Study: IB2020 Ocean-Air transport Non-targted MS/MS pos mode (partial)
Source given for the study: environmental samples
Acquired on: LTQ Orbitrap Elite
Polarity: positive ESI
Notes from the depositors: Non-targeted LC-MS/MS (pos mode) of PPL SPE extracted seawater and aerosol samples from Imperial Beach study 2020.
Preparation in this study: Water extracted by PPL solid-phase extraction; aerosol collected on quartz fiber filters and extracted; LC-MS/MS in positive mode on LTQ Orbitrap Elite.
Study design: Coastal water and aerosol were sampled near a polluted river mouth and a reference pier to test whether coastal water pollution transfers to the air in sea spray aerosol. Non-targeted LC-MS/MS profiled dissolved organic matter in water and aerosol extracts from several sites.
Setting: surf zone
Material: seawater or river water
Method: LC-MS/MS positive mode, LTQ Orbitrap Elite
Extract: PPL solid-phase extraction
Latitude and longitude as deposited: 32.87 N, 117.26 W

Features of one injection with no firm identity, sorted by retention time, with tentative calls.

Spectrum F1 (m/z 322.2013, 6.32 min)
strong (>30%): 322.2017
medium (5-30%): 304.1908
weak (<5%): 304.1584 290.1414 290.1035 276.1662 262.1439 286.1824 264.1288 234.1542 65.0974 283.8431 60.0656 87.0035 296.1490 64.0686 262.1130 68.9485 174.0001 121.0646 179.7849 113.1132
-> The ion is C18H28NO4+.

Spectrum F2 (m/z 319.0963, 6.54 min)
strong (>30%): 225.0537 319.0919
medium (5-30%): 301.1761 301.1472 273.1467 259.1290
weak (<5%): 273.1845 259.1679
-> Tentatively Phenolphthalein, O=C1OC(c2ccc(O)cc2)(c2ccc(O)cc2)c2ccccc21 or a related isomer (C20H14O4, [M+H]+).
Peak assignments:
  225.0537 C14H9O3+
  319.0919 C20H15O4+ (precursor)
Ranked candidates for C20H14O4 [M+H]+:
  Phenolphthalein, O=C1OC(c2ccc(O)cc2)(c2ccc(O)cc2)c2ccccc21, p=0.16
  Diphenyl isophthalate, O=C(Oc1ccccc1)c1cccc(C(=O)Oc2ccccc2)c1, p=0.04
  3,3-bis(3-hydroxyphenyl)-2-benzofuran-1-one, O=C1OC(c2cccc(O)c2)(c2cccc(O)c2)c2ccccc21, p=0.03
  something else, p=0.77

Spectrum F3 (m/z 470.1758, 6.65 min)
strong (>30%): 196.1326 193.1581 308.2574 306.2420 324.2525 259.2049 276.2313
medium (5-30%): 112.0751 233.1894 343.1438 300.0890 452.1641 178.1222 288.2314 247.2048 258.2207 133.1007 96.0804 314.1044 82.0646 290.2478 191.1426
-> Precursor loses H2O to 452.1641. Low-mass fragments fit 133.1007 C10H13+, 112.0751 C6H10NO+, 96.0804 C6H10N+, 82.0646 C5H8N+. Formula: undetermined. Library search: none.

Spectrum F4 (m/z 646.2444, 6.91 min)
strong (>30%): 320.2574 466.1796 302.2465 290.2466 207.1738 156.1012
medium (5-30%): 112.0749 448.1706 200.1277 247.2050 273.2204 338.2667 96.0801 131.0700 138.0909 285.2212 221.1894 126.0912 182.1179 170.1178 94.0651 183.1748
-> Precursor loses C6H12O6 to 466.1796. Low-mass fragments fit 156.1012 C8H14NO2+, 138.0909 C8H12NO+, 131.0700 C6H11O3+, 126.0912 C7H12NO+, 112.0749 C6H10NO+, 96.0801 C6H10N+, 94.0651 C6H8N+. Tentative formulas, best first: C27H40N3O15+ 0.08. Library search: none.

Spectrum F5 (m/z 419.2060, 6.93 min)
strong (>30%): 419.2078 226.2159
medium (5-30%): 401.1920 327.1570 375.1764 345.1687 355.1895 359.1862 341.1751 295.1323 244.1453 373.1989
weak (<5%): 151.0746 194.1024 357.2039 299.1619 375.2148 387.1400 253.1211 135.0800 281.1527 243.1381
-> Low-mass fragments fit 151.0746 C9H11O2+, 135.0800 C9H11O+. Formula: undetermined. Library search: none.

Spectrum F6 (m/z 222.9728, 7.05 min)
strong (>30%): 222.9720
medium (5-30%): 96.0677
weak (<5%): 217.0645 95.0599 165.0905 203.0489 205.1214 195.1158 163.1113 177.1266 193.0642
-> Formula: undetermined. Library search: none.

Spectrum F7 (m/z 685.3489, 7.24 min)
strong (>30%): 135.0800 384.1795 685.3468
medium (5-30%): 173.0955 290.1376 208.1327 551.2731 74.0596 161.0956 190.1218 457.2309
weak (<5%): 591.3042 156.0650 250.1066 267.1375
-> Ion C40H49N2O8+, likely [M+H]+ of C40H48N2O8; structure open.
Peak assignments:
  74.0596 C3H8NO+
  135.0800 C9H11O+
  156.0650 C7H10NO3+
  161.0956 C11H13O+
  173.0955 C12H13O+
  190.1218 C12H16NO+
  208.1327 C12H18NO2+
  290.1376 C16H20NO4+
  384.1795 C22H26NO5+
  457.2309 C25H33N2O6+
  551.2731 C31H39N2O7+
  591.3042 C34H43N2O7+
  685.3468 C40H49N2O8+ (precursor)
Ranked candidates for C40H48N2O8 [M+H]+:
  CC(C)(c1ccc(O)cc1)c1ccc(OCC(O)CNC(=O)CCC(=O)NCC(O)COc2ccc(C(C)(C)c3ccc(O)cc3)cc2)cc1 (in silico), p=0.22
  something else, p=0.78

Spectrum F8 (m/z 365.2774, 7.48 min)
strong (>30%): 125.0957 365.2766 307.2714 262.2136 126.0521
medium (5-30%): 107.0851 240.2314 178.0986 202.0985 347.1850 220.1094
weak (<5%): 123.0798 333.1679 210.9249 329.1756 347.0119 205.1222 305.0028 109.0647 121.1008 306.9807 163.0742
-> Likely Lauramidopropyl betaine, CCCCCCCCCCCC(=O)NCCC[N+](C)(C)CC(=O)[O-] or a close isomer (C19H38N2O3, [M+Na]+).
Peak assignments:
  107.0851 C8H11+
  109.0647 C7H9O+
  123.0798 C8H11O+
  125.0957 C8H13O+
  126.0521 C4H9NNaO2+
  240.2314 C15H30NO+
  262.2136 C15H29NNaO+
  307.2714 C17H36N2NaO+
  365.2766 C19H38N2NaO3+ (precursor)
Ranked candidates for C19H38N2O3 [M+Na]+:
  Lauramidopropyl betaine, CCCCCCCCCCCC(=O)NCCC[N+](C)(C)CC(=O)[O-], p=0.76
  something else, p=0.24

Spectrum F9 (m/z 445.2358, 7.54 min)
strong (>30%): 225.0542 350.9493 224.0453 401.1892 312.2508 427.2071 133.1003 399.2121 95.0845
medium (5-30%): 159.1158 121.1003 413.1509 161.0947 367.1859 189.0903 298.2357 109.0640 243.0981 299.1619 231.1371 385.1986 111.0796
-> Low-mass fragments fit 159.1158 C12H15+, 133.1003 C10H13+, 121.1003 C9H13+, 111.0796 C7H11O+, 109.0640 C7H9O+. Formula: undetermined. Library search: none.

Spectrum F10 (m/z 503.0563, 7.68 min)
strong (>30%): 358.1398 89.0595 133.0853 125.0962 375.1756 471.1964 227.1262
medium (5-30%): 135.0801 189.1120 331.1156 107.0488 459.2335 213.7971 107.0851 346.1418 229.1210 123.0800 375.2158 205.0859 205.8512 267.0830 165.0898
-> Low-mass fragments fit 135.0801 C9H11O+, 133.0853 C6H13O3+, 123.0800 C8H11O+, 107.0851 C8H11+, 107.0488 C7H7O+, 89.0595 C4H9O2+. Often a marker: 133.0853 (polyethylene glycol unit), 89.0595 (polyethylene glycol unit); isomers are possible. Formula: undetermined. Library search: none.

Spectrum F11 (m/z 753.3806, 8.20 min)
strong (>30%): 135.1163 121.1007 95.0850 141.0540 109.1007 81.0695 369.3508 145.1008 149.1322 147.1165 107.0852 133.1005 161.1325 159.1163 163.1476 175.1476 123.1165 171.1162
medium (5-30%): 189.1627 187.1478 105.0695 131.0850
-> Low-mass fragments fit 171.1162 C13H15+, 163.1476 C12H19+, 159.1163 C12H15+, 149.1322 C11H17+, 147.1165 C11H15+, 145.1008 C11H13+, 141.0540 C7H9O3+, 135.1163 C10H15+, 133.1005 C10H13+, 131.0850 C10H11+, 123.1165 C9H15+, 121.1007 C9H13+, 109.1007 C8H13+, 107.0852 C8H11+, 105.0695 C8H9+, 95.0850 C7H11+, 81.0695 C6H9+. Tentative formulas, best first: C37H57N2O14+ 0.18. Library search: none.

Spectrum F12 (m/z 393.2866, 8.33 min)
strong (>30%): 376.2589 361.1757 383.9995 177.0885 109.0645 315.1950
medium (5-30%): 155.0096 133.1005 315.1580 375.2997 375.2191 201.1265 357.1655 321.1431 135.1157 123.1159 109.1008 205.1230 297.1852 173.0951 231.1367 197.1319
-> Precursor loses NH3 to 376.2589. Low-mass fragments fit 133.1005 C10H13+, 123.1159 C9H15+, 109.1008 C8H13+, 109.0645 C7H9O+. Formula: undetermined. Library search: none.

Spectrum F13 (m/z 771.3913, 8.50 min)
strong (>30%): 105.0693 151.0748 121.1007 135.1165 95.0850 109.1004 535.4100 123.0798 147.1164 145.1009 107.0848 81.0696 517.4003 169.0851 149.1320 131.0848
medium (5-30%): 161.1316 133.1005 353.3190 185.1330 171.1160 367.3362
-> Low-mass fragments fit 171.1160 C13H15+, 161.1316 C12H17+, 151.0748 C9H11O2+, 149.1320 C11H17+, 147.1164 C11H15+, 145.1009 C11H13+, 135.1165 C10H15+, 133.1005 C10H13+, 131.0848 C10H11+, 123.0798 C8H11O+, 121.1007 C9H13+, 109.1004 C8H13+, 107.0848 C8H11+, 105.0693 C8H9+, 95.0850 C7H11+, 81.0696 C6H9+. Formula: undetermined. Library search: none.

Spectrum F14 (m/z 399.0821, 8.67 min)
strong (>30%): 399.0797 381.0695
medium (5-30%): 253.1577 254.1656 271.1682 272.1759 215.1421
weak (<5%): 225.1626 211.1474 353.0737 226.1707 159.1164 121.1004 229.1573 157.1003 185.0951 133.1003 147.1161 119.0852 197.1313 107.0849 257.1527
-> Precursor loses H2O to 381.0695. Low-mass fragments fit 159.1164 C12H15+, 157.1003 C12H13+, 147.1161 C11H15+, 133.1003 C10H13+, 121.1004 C9H13+, 119.0852 C9H11+, 107.0849 C8H11+. Formula: undetermined. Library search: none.

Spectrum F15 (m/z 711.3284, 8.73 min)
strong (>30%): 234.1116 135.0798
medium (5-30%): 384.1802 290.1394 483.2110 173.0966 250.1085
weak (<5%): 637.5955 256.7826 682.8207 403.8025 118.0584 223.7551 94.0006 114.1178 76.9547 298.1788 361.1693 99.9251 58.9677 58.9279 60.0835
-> Tentative composition C41H47N2O9+.
Peak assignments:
  135.0798 C9H11O+
  234.1116 C13H16NO3+
  290.1394 C19H18N2O+•
  483.2110 C26H31N2O7+
